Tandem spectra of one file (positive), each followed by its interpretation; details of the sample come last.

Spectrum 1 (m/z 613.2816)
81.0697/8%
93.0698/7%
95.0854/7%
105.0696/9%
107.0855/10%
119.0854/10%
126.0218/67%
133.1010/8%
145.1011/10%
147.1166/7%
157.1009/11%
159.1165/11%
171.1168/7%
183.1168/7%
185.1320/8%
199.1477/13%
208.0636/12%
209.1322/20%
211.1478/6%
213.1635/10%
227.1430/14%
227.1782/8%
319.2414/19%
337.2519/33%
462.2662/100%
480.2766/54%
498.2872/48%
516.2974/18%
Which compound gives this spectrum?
[M+NH4]+ of C26H45NO10S2; a weak lead is 3-Sulfocholyltaurine, CC(CCC(=O)NCCS(=O)(=O)O)C1CCC2C3C(O)CC4CC(OS(=O)(=O)O)CCC4(C)C3CC(O)C12C or something close to it. Observed at 293 s.
Chance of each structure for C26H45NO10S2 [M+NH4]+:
- 3-Sulfocholyltaurine, CC(CCC(=O)NCCS(=O)(=O)O)C1CCC2C3C(O)CC4CC(OS(=O)(=O)O)CCC4(C)C3CC(O)C12C 26%
- CC(CCC(=O)NCCS(=O)(=O)O)C1CCC2C3C(OS(=O)(=O)O)CC4CC(O)CCC4(C)C3CC(O)C12C 16%
- other 58%
Peaks:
- 516.2974 C26H46NO7S+ (H3NO3S lost)
- 227.1782 C17H23+
- 227.1430 C16H19O+
- 213.1635 C16H21+
- 211.1478 C16H19+
- 208.0636 C7H14NO4S+
- 199.1477 C15H19+
- 185.1320 C14H17+
- 183.1168 C14H15+
- 171.1168 C13H15+
- 159.1165 C12H15+
- 157.1009 C12H13+
- 147.1166 C11H15+
- 145.1011 C11H13+
- 133.1010 C10H13+
- 126.0218 C2H8NO3S+
- 119.0854 C9H11+
- 107.0855 C8H11+
- 105.0696 C8H9+
- 95.0854 C7H11+
- 93.0698 C7H9+
- 81.0697 C6H9+

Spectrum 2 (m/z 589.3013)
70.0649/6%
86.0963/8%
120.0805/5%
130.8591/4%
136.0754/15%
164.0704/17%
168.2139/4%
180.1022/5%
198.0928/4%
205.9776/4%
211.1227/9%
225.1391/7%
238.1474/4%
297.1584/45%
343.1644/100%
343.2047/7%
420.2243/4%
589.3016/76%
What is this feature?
Tentatively C=CC1=C(C)C(CC2=NC(=Cc3[nH]c(CC4NC(=O)C(C)=C4CC)c(C)c3CCC(=O)O)C(CCC(=O)O)=C2C)NC1=O (C33H40N4O6, [M+H]+). Observed at 294 s.
Chance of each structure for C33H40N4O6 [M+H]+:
- C=CC1=C(C)C(CC2=NC(=Cc3[nH]c(CC4NC(=O)C(C)=C4CC)c(C)c3CCC(=O)O)C(CCC(=O)O)=C2C)NC1=O 54%
- other 46%
Peaks:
- 589.3016 C33H41N4O6+ precursor
- 343.2047 C25H27O+
- 343.1644 C19H23N2O4+
- 297.1584 C18H21N2O2+
- 225.1391 C15H17N2+
- 211.1227 C14H15N2+
- 180.1022 C10H14NO2+
- 164.0704 C9H10NO2+
- 136.0754 C8H10NO+
- 120.0805 C8H10N+
- 86.0963 C5H12N+
- 70.0649 C4H8N+

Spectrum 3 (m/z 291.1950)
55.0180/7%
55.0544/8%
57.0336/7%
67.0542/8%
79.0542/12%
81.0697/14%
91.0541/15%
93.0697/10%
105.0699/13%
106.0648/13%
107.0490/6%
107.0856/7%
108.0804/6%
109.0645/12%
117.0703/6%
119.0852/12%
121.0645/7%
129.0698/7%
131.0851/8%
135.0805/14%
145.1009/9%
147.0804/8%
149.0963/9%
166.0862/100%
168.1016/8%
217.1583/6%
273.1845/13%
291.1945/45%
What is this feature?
Composition C18H27O3+; not identified further. Observed at 294 s.
Peaks:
- 291.1945 C18H27O3+ precursor
- 273.1845 C18H25O2+ (H2O lost)
- 217.1583 C15H21O+ (C3H6O2 lost)
- 149.0963 C10H13O+ (C8H14O2 lost)
- 147.0804 C10H11O+ (C8H16O2 lost)
- 145.1009 C11H13+ (C7H14O3 lost)
- 135.0805 C9H11O+ (C9H16O2 lost)
- 131.0851 C10H11+ (C8H16O3 lost)
- 129.0698 C10H9+ (C8H18O3 lost)
- 121.0645 C8H9O+ (C10H18O2 lost)
- 119.0852 C9H11+ (C9H16O3 lost)
- 117.0703 C9H9+ (C9H18O3 lost)
- 109.0645 C7H9O+ (C11H18O2 lost)
- 107.0856 C8H11+ (C10H16O3 lost)
- 107.0490 C7H7O+ (C11H20O2 lost)
- 105.0699 C8H9+ (C10H18O3 lost)
- 93.0697 C7H9+ (C11H18O3 lost)
- 91.0541 C7H7+
- 81.0697 C6H9+
- 79.0542 C6H7+
- 67.0542 C5H7+
- 57.0336 C3H5O+
- 55.0544 C4H7+
- 55.0180 C3H3O+

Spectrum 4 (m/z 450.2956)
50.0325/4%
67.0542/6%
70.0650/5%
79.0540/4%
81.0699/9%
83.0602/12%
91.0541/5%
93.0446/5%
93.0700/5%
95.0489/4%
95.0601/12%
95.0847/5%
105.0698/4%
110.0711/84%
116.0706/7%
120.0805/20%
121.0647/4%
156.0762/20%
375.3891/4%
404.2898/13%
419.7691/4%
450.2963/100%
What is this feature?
Likely formula C24H39N3O5 ([M+H]+, ion C24H40N3O5+). Observed at 294 s.
Peaks:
- 450.2963 C24H40N3O5+ precursor
- 404.2898 C23H38N3O3+ (CH2O2 lost)
- 156.0762 C6H10N3O2+
- 121.0647 C8H9O+
- 120.0805 C8H10N+
- 116.0706 C5H10NO2+
- 110.0711 C5H8N3+
- 105.0698 C8H9+
- 95.0847 C7H11+
- 95.0601 C5H7N2+
- 95.0489 C6H7O+
- 93.0700 C7H9+
- 93.0446 C5H5N2+
- 91.0541 C7H7+
- 83.0602 C4H7N2+
- 81.0699 C6H9+
- 79.0540 C6H7+
- 70.0650 C4H8N+
- 67.0542 C5H7+

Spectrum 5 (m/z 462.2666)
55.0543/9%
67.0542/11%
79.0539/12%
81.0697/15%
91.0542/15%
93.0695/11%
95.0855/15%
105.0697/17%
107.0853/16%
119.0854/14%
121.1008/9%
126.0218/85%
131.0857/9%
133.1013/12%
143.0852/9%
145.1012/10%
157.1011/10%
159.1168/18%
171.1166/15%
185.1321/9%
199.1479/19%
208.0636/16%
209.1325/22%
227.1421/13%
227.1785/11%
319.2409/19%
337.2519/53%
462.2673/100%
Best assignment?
Tentative composition C26H40NO4S+. Observed at 294 s.
Peaks:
- 462.2673 C26H40NO4S+ precursor
- 337.2519 C24H33O+ (C2H7NO3S lost)
- 319.2409 C24H31+ (C2H9NO4S lost)
- 227.1785 C17H23+
- 227.1421 C16H19O+
- 209.1325 C16H17+
- 208.0636 C7H14NO4S+
- 199.1479 C15H19+
- 185.1321 C14H17+
- 171.1166 C13H15+
- 159.1168 C12H15+
- 157.1011 C12H13+
- 145.1012 C11H13+
- 143.0852 C11H11+
- 133.1013 C10H13+
- 131.0857 C10H11+
- 126.0218 C2H8NO3S+
- 121.1008 C9H13+
- 119.0854 C9H11+
- 107.0853 C8H11+
- 105.0697 C8H9+
- 95.0855 C7H11+
- 93.0695 C7H9+
- 91.0542 C7H7+
- 81.0697 C6H9+
- 79.0539 C6H7+
- 67.0542 C5H7+
- 55.0543 C4H7+

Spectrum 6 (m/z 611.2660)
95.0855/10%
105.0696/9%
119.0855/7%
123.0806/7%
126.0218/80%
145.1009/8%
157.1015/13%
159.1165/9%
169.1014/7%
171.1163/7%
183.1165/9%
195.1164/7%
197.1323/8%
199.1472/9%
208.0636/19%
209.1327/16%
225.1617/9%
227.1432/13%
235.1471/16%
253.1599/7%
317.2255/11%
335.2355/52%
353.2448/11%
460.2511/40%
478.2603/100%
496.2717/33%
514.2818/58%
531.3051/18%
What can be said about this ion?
Likely formula C26H43NO10S2 ([M+NH4]+, ion C26H47N2O10S2+). Observed at 295 s.
Chance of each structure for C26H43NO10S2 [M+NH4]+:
- CC(CCC(=O)NCCS(=O)(=O)O)C1CCC2C3C(=O)CC4CC(OS(=O)(=O)O)CCC4(C)C3CC(O)C12C (in silico) 6%
- CC(CCC(=O)NCCS(=O)(=O)O)C1CCC2C3C(OS(=O)(=O)O)CC4CC(=O)CCC4(C)C3CC(O)C12C (in silico) 4%
- other 90%
Peaks:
- 531.3051 C26H45NO10+•
- 514.2818 C26H44NO7S+ (H3NO3S lost)
- 460.2511 C22H38NO9+ (C4H9NOS2 lost)
- 253.1599 C18H21O+
- 227.1432 C16H19O+
- 208.0636 C7H14NO4S+
- 199.1472 C15H19+
- 197.1323 C15H17+
- 183.1165 C14H15+
- 171.1163 C13H15+
- 169.1014 C13H13+
- 159.1165 C12H15+
- 157.1015 C12H13+
- 145.1009 C11H13+
- 126.0218 C2H8NO3S+
- 123.0806 C8H11O+
- 119.0855 C9H11+
- 105.0696 C8H9+
- 95.0855 C7H11+

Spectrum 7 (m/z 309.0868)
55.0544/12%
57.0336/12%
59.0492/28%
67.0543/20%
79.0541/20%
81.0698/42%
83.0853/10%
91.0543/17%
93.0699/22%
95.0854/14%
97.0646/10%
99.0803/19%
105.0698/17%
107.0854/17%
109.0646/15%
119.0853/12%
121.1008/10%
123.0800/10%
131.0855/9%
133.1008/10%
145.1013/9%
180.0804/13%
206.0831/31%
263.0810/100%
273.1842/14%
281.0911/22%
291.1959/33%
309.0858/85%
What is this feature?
Likely formula C17H12N2O4 ([M+H]+, ion C17H13N2O4+). Observed at 296 s.

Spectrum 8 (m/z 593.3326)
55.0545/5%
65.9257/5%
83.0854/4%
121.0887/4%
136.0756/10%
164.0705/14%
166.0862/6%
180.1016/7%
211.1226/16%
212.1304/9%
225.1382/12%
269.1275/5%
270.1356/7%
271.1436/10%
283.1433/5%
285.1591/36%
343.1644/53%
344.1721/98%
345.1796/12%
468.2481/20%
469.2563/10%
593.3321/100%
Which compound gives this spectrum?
Likely formula C33H44N4O6 ([M+H]+, ion C33H45N4O6+). Likely class: Tetrapyrroles and derivatives. Observed at 296 s.
Chance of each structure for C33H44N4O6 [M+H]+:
- CCC1=C(C)C(CC2=NC(=Cc3[nH]c(CC4NC(=O)C(C)C4CC)c(C)c3CCC(=O)O)C(CCC(=O)O)=C2C)NC1=O (in silico) 17%
- other 83%
Peaks:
- 593.3321 C33H45N4O6+ precursor
- 469.2563 C28H37O6+ (C5H8N4 lost)
- 468.2481 C26H34N3O5+ (C7H11NO lost)
- 345.1796 C19H25N2O4+
- 344.1721 C19H24N2O4+•
- 343.1644 C19H23N2O4+
- 285.1591 C17H21N2O2+
- 283.1433 C17H19N2O2+
- 271.1436 C16H19N2O2+
- 269.1275 C16H17N2O2+
- 225.1382 C15H17N2+
- 211.1226 C14H15N2+
- 180.1016 C10H14NO2+
- 166.0862 C9H12NO2+
- 164.0705 C9H10NO2+
- 136.0756 C8H10NO+
- 83.0854 C6H11+
- 55.0545 C4H7+

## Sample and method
Organism: Mus musculus
Mass spectrometer: Q Exactive
Method: Q Exactive
Strain: C57BL/6J
Material: feces
Study: Hyperglycemic Gut Antibiotic Resilience
